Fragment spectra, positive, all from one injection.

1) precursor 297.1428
84.044=188 C4H6NO+; 103.054=80 C8H7+; 107.049=129 C7H7O+; 114.066=55; 120.081=999 C8H10N+; 121.084=153; 131.050=101; 141.068=47; 149.057=71 C7H10NaO2+; 151.044=148; 152.032=46 C5H7NNaO3+; 166.086=114 C9H12NO2+; 169.059=196 C5H10N2NaO3+; 174.053=56; 186.093=191; 192.102=142 C11H14NO2+; 232.096=76; 252.121=76 C11H19NNaO4+ (loss of CH3NO); 279.134=104; 280.118=57; 295.124=45; 297.143=88 C12H22N2NaO5+ (precursor).
ID: Best ion formula, uncertain: C12H22N2NaO5+. This ion alone may not settle the call. Elutes at 1.7 min.

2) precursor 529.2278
84.044=38; 91.054=42 C7H7+; 101.070=10; 129.066=119 C5H9N2O2+; 130.050=999 C5H8NO3+; 131.053=67; 136.076=127 C8H10NO+; 137.079=18; 147.077=183 C5H11N2O3+; 151.049=14; 169.060=22; 219.113=29; 220.098=11; 247.108=60 C13H15N2O3+; 248.092=119 C13H14NO4+; 249.096=13; 265.118=715 C13H17N2O4+; 266.121=102; 267.123=12; 270.075=29; 287.101=256 C15H15N2O4+; 288.105=38.
ID: Best ion formula, uncertain: C26H33N4O8+. Elutes at 1.9 min.

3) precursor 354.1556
144.103=111 C7H14NO2+; 151.038=999 C8H7O3+; 152.042=91; 166.086=75 C9H12NO2+; 178.084=55; 217.988=125; 226.040=53; 235.999=83; 292.162=46; 354.157=112 C17H24NO7+ (precursor).
ID: Likely formula C17H23NO7 ([M+H]+, ion C17H24NO7+). A better scan would help confirm this. Elutes at 2.2 min.
Possible structures for C17H23NO7 [M+H]+ (probability): COc1cc(C(=O)CC(=O)OC(CC(=O)[O-])C[N+](C)(C)C)ccc1O (in silico) (0.17); not listed (0.83)

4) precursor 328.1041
85.027=48; 107.053=63; 116.071=43 C5H10NO2+; 137.055=51; 152.071=999 C8H10NO2+; 153.074=120; 155.069=131 C8H11O3+; 166.086=113 C9H12NO2+; 267.122=40; 309.130=97.
ID: Tentatively Acetaminophen glucuronide, CC(=O)Nc1ccc(OC2OC(C(=O)O)C(O)C(O)C2O)cc1 or a related isomer (C14H17NO8, [M+H]+). A better scan would help confirm this. Elutes at 2.5 min.
Possible structures for C14H17NO8 [M+H]+ (probability): Acetaminophen glucuronide, CC(=O)Nc1ccc(OC2OC(C(=O)O)C(O)C(O)C2O)cc1 (0.24); CC(=O)Nc1ccccc1OC1OC(C(=O)O)C(O)C(O)C1O (0.03); not listed (0.73)

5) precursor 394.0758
144.043=78; 147.089=79; 150.057=71; 156.019=54; 165.087=63; 178.051=151 C9H8NO3+; 179.055=62; 188.072=99; 199.026=78; 200.030=160; 218.043=999 C9H9NNaO4+; 219.062=180 C10H12NaO4+; 221.084=76; 229.126=59; 279.088=77; 299.167=55; 335.118=59; 394.072=283 C15H17NNaO10+ (precursor).
ID: Likely formula C15H17NO10 ([M+Na]+, ion C15H17NNaO10+). This ion alone may not settle the call. Elutes at 2.7 min.

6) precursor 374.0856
93.070=68 C7H9+; 99.043=66; 105.069=62 C8H9+; 113.022=103 C5H5O3+; 117.068=157; 121.066=61; 130.063=123 C7H9NNa+; 133.067=73; 135.080=286 C9H11O+; 137.095=72 C9H13O+; 145.064=185 C10H9O+; 151.077=146; 163.076=669 C10H11O2+; 165.087=84; 171.078=123 C10H12NaO+; 172.088=76; 179.074=62; 181.086=358 C10H13O3+; 198.052=999 C10H9NNaO2+; 199.060=89 C9H11O5+; 243.088=284 C14H13NO3+•; 357.124=64.
ID: Likely formula C16H17NO8 ([M+Na]+, ion C16H17NNaO8+). A better scan would help confirm this. Elutes at 2.9 min.

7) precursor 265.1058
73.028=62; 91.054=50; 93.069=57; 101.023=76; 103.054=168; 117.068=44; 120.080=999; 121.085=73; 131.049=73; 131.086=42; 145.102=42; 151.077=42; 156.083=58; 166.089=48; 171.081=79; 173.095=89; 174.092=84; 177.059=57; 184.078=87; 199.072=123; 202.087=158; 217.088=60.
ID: Small ions: 120.080 C8H10N+, 103.054 C8H7+, 101.023 C4H5O3+, 91.054 C7H7+. Often a marker: 120.080 (phenylalanine immonium); isomers are possible. No formula scored well. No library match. Elutes at 3.1 min.

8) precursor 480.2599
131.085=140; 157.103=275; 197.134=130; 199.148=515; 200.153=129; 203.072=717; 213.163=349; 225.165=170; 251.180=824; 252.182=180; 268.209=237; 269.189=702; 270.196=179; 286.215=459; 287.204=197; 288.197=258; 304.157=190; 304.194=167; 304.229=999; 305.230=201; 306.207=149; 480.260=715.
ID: Likely formula C25H37NO8 ([M+H]+, ion C25H38NO8+). Elutes at 3.1 min.

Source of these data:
Sample origin: Homo sapiens
Acquired on: maXis
Treatment: before probiotic supplement
Method: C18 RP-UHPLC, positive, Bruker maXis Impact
Material: urine
Clinical group: pregnant
Dataset: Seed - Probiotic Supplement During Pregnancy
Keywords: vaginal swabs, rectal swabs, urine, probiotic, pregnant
